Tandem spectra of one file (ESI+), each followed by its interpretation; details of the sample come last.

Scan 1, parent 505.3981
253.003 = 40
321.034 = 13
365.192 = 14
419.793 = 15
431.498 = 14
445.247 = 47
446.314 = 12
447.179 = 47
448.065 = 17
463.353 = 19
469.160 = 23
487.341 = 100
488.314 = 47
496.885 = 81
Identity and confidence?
Ion formula probably C30H53N2O4+. A better scan would help confirm this. Much of the strong signal is not assigned to this ion. RT = 1770 s

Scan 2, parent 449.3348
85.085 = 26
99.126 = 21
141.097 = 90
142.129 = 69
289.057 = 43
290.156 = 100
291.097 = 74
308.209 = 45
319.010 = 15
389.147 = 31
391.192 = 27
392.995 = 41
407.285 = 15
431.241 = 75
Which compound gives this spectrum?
Ion formula probably C26H45N2O4+. A better scan would help confirm this. Much of the strong signal is not assigned to this ion. RT = 1768 s

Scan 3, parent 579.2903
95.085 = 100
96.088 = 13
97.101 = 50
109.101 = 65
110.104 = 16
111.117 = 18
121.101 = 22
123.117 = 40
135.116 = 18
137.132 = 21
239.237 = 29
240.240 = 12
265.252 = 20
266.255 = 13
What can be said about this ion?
Ion formula probably C32H44NaO8+. Another ion of the same compound would help confirm this. RT = 1790 s.
Peak assignments: 95.085 C7H11+; 97.101 C7H13+; 109.101 C8H13+; 111.117 C8H15+; 121.101 C9H13+; 123.117 C9H15+; 135.116 C10H15+; 137.132 C10H17+; 239.237 C16H31O+; 265.252 C18H33O+

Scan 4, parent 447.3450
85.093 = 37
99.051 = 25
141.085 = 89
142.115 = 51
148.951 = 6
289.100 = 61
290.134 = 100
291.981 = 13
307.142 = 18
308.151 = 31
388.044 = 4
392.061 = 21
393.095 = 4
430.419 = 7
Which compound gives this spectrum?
Ion formula probably C28H47O4+. Much of the strong signal is not assigned to this ion. RT = 1801 s

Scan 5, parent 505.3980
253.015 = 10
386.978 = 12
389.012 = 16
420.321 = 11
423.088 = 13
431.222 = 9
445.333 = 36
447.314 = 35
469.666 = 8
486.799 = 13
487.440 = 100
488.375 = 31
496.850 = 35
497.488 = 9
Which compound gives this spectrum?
Ion formula probably C30H53N2O4+. A better scan would help confirm this. RT = 1799 s

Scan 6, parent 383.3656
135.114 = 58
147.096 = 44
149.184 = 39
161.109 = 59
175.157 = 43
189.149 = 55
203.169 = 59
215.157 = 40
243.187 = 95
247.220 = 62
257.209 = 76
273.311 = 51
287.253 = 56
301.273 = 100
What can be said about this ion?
Composition C28H47+; not identified further. A better scan would help confirm this. Much of the strong signal is not assigned to this ion. RT = 1747 s

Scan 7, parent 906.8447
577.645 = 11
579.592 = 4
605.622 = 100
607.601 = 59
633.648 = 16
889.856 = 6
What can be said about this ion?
Ion formula probably C57H112NO6+. RT = 1744 s.
Peak assignments: 605.622 C41H81O2+; 607.601 C40H79O3+

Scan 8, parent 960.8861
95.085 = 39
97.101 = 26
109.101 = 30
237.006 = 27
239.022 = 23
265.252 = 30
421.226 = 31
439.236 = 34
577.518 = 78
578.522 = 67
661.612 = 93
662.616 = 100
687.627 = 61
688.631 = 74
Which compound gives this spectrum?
Ion formula probably C61H116NO6+. What was isolated is the M+2 isotope of that ion. RT = 1759 s

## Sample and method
Organism: Homo sapiens
MS platform: LTQ Velos ETD
Study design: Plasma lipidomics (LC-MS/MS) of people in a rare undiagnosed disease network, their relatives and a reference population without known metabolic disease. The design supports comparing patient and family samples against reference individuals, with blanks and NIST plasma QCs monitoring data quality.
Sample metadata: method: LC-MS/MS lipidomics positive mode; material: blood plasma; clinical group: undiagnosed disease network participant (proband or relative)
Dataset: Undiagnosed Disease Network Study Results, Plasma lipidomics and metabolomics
